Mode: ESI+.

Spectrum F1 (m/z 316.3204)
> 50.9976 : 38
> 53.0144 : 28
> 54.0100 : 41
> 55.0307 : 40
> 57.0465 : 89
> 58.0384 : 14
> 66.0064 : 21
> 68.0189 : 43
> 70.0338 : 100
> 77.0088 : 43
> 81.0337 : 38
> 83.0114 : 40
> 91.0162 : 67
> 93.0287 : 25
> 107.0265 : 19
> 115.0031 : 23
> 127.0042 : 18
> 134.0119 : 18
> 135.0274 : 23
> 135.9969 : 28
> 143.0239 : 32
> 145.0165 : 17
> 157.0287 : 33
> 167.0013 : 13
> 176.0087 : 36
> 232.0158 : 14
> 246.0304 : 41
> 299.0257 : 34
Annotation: The ion is C19H42NO2+. A better scan would help confirm this. Much of the strong signal is not assigned to this ion. Observed at 2.4 min.

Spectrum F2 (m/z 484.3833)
> 55.0523 : 13
> 57.0693 : 100 [C4H9+]
> 58.0718 : 9
> 71.0843 : 33 [C5H11+]
> 73.0635 : 4
> 85.0987 : 8
> 88.0750 : 3
> 89.0583 : 34 [C4H9O2+]
> 143.0726 : 3
> 171.0671 : 3
> 229.0212 : 3
> 239.1459 : 3
> 245.1018 : 2
> 392.7784 : 4
Annotation: Tentatively CCCCCCCCCCOCCOCCOCCOCCOCCOCCOCCO or a related isomer (C24H50O8, [M+NH4]+). Likely class: Organooxygen compounds. Observed at 2.3 min.
Structure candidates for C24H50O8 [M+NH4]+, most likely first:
CCCCCCCCCCOCCOCCOCCOCCOCCOCCOCCO (50%)
CC(C)CCCCCCCOCCOCCOCCOCCOCCOCCOCCO (5%)
CCCCCCCCOCCOCCOCCOCCOCCOCCOCCOCC (4%)
other (41%)

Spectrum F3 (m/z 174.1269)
> 51.0228 : 62 [C4H3+ (C8H13N lost)]
> 52.0270 : 21
> 53.0392 : 11 [C4H5+ (C8H11N lost)]
> 58.0650 : 12 [C3H8N+ (C9H8 lost)]
> 62.0136 : 10
> 62.9374 : 8
> 63.0231 : 11 [C5H3+ (C7H13N lost)]
> 65.0377 : 21 [C5H5+ (C7H11N lost)]
> 67.0445 : 8
> 74.0168 : 17
> 76.0279 : 11
> 77.0386 : 100 [C6H5+ (C6H11N lost)]
> 78.0411 : 19
> 80.0482 : 6
> 88.0267 : 10
> 89.0377 : 63 [C7H5+ (C5H11N lost)]
> 90.0436 : 31
> 91.0506 : 25
> 102.0426 : 11
> 103.0514 : 23
> 113.0329 : 6
> 114.0406 : 6
> 115.0533 : 46 [C9H7+ (C3H9N lost)]
> 116.0578 : 15
> 117.0561 : 20
> 126.0436 : 8
> 130.0597 : 21
> 143.0707 : 22
Annotation: [M+H]+ of C12H15N; best candidate, uncertain: 2,2,4-Trimethyl-1,2-dihydroquinoline, CC1=CC(C)(C)Nc2ccccc21. Observed at 2.4 min.
Structure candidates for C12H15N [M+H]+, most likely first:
2,2,4-Trimethyl-1,2-dihydroquinoline, CC1=CC(C)(C)Nc2ccccc21 (55%)
other (45%)

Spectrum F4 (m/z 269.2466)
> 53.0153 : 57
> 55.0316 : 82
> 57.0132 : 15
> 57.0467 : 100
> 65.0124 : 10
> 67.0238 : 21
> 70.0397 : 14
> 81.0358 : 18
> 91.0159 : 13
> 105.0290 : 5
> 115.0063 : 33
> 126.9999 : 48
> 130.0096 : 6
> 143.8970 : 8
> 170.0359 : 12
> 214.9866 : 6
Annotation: Best ion formula, uncertain: C17H33O2+. A better scan would help confirm this. Much of the strong signal is not assigned to this ion. Observed at 2.4 min.

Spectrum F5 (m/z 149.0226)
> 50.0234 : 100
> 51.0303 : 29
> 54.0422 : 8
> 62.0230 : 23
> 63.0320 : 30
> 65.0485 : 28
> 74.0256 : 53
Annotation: Best ion formula, uncertain: C8H5O3+. Much of the strong signal is not assigned to this ion. Observed at 2.5 min.

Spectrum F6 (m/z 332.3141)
> 53.0407 : 4
> 55.0533 : 43 [C4H7+]
> 56.0491 : 100 [C3H6N+]
> 57.0680 : 77
> 58.0709 : 27
> 60.0432 : 20 [C2H6NO+]
> 68.0485 : 4 [C4H6N+]
> 70.0625 : 24
> 71.0652 : 9
> 71.0838 : 11 [C5H11+]
> 72.0789 : 12 [C4H10N+]
> 74.0571 : 32
> 77.0401 : 19
> 79.0481 : 3
> 88.0756 : 55 [C4H10NO+]
> 90.0556 : 7 [C3H8NO2+]
> 106.0651 : 3
> 120.0779 : 21
> 154.0590 : 6
> 168.0827 : 12
> 193.0727 : 5
> 198.1212 : 3
> 247.1207 : 16
> 254.0930 : 6
> 289.1109 : 3
Annotation: Best ion formula, uncertain: C19H42NO3+. This ion alone may not settle the call. Observed at 2.3 min.

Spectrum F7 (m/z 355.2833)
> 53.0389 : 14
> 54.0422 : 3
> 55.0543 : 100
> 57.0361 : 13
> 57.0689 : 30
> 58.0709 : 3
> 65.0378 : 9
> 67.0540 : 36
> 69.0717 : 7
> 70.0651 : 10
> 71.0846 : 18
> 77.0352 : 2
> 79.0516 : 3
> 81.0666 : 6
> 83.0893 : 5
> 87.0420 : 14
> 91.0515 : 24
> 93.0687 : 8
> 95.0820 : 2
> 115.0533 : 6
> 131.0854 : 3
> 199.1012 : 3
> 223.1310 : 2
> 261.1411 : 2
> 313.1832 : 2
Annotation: Low-mass fragments fit 71.0846 C5H11+, 70.0651 C4H8N+, 57.0689 C4H9+, 55.0543 C4H7+, 53.0389 C4H5+. No formula scored well. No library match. Observed at 2.4 min.

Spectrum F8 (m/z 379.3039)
> 55.0499 : 5
> 57.0688 : 100 [C4H9+]
> 58.0706 : 10
> 70.0662 : 7
> 71.0853 : 15 [C5H11+]
> 85.0544 : 4
> 85.1029 : 12
> 89.0578 : 4 [C4H9O2+]
> 91.0561 : 8
> 95.0891 : 4
> 98.9714 : 2
> 120.9730 : 2
> 127.0551 : 5
> 144.0804 : 5
> 158.0962 : 6
> 165.0773 : 6
> 184.0990 : 6
Annotation: Best ion formula, uncertain: C20H43O6+. This ion alone may not settle the call. Observed at 2.4 min.

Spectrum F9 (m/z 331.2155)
> 68.0479 : 10 [C4H6N+]
> 82.0636 : 10 [C5H8N+]
> 91.0541 : 9 [C7H7+]
> 115.0526 : 16 [C9H7+]
> 116.0528 : 6
> 130.0597 : 7
> 132.0840 : 7
> 143.0716 : 17
> 144.0786 : 11
> 156.0810 : 10 [C11H10N+ (C12H17N lost)]
> 157.0861 : 15
> 158.0945 : 100 [C11H12N+ (C12H15N lost)]
> 159.0933 : 12
> 168.0773 : 9
> 170.0976 : 14
> 171.1032 : 25
> 172.1101 : 8 [C12H14N+ (C11H13N lost)]
> 184.1117 : 12 [C13H14N+ (C10H13N lost)]
> 242.0900 : 7
> 243.1097 : 8
> 256.1036 : 6
> 258.1230 : 13
> 283.1200 : 7
> 284.1200 : 9
> 285.1355 : 28
> 286.1413 : 6
> 299.1516 : 55
> 300.1509 : 15
Annotation: [M]+ of C23H27N2; best candidate, uncertain: CN1C(=CC2=[N+](C)c3ccccc3C2(C)C)C(C)(C)c2ccccc21. Observed at 2.5 min.
Structure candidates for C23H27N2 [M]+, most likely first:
CN1C(=CC2=[N+](C)c3ccccc3C2(C)C)C(C)(C)c2ccccc21 (58%)
other (42%)

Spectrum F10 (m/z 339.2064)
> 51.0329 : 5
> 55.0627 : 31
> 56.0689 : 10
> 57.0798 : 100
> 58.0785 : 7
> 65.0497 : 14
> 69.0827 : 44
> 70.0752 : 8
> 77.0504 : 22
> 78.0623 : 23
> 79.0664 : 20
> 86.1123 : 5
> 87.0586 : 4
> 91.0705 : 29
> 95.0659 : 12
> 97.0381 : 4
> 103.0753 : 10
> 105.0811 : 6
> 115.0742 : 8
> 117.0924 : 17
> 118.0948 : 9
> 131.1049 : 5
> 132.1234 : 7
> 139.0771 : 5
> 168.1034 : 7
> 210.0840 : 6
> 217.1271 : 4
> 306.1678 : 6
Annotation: Best ion formula, uncertain: C21H27N2O2+. A better scan would help confirm this. Much of the strong signal is not assigned to this ion. Observed at 2.5 min.

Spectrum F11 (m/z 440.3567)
> 55.0517 : 4
> 57.0699 : 100 [C4H9+]
> 58.0742 : 12
> 69.0722 : 3
> 71.0824 : 21
> 78.0366 : 4
> 87.1043 : 2
> 89.0599 : 13 [C4H9O2+]
> 147.0758 : 2
> 149.9161 : 3
> 245.8980 : 4
Annotation: Tentatively CCCCCCCCCCOCCOCCOCCOCCOCCOCCO or a related isomer (C22H46O7, [M+NH4]+). A better scan would help confirm this. Observed at 2.3 min.
Structure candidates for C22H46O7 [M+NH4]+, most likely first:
CCCCCCCCCCOCCOCCOCCOCCOCCOCCO (65%)
other (35%)

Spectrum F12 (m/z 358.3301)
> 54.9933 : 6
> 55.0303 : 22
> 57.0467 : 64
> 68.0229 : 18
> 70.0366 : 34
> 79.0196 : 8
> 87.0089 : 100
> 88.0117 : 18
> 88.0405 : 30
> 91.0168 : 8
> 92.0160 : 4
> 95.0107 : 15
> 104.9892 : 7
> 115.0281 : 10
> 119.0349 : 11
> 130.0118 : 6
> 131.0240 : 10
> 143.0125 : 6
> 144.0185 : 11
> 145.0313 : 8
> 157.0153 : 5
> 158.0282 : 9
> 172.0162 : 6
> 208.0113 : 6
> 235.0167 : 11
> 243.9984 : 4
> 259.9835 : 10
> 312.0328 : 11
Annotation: Best ion formula, uncertain: C21H44NO3+. A better scan would help confirm this. Much of the strong signal is not assigned to this ion. Observed at 2.4 min.

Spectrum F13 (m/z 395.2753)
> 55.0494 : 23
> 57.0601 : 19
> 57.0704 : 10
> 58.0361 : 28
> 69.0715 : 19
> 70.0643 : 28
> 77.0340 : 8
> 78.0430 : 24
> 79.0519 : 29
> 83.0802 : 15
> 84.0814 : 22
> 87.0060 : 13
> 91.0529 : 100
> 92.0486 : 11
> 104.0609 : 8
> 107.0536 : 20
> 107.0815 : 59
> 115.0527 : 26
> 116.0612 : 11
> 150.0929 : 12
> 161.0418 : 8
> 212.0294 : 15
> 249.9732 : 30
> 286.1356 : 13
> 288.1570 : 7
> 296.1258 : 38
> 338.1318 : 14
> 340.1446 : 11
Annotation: Low-mass fragments fit 87.0060 C3H3O3+, 84.0814 C5H10N+, 70.0643 C4H8N+, 57.0704 C4H9+. Possible markers: 84.0814 (lysine or pipecolate immonium), 70.0643 (proline immonium). No formula scored well. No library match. Observed at 2.5 min.

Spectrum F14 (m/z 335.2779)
> 55.0547 : 53 [C4H7+]
> 57.0693 : 100 [C4H9+]
> 67.0526 : 17 [C5H7+]
> 71.0828 : 28
> 77.0382 : 8 [C6H5+]
> 95.0730 : 16
> 108.0561 : 16
> 108.0826 : 4
> 115.0461 : 10
> 133.0524 : 9
> 167.0691 : 3
> 178.0873 : 10
> 206.0760 : 18
> 320.0828 : 11
Annotation: Best ion formula, uncertain: C18H39O5+. Observed at 2.4 min.
Structure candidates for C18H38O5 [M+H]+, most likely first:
2-[2-[2-(2-decoxyethoxy)ethoxy]ethoxy]ethanol, CCCCCCCCCCOCCOCCOCCOCCO (24%)
2-[2-[2-[2-(8-methylnonoxy)ethoxy]ethoxy]ethoxy]ethanol, CC(C)CCCCCCCOCCOCCOCCOCCO (4%)
2-[2-[2-[2-(3-methylnonoxy)ethoxy]ethoxy]ethoxy]ethanol, CCCCCCC(C)CCOCCOCCOCCOCCO (3%)
other (69%)

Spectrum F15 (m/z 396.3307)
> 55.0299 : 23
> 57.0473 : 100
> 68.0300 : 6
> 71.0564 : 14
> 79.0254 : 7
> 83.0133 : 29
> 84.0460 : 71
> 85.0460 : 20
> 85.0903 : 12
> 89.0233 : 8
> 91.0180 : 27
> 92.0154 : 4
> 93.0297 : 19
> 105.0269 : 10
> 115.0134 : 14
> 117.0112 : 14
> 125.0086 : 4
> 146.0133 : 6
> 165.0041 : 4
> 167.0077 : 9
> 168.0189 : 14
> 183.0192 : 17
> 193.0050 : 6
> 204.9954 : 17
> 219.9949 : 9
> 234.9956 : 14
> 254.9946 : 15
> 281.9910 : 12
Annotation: Best ion formula, uncertain: C20H46NO6+. A better scan would help confirm this. Much of the strong signal is not assigned to this ion. Observed at 2.4 min.

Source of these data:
Source: Antarctic bacteria
Mass spectrometer: Agilent QTOF
Dataset: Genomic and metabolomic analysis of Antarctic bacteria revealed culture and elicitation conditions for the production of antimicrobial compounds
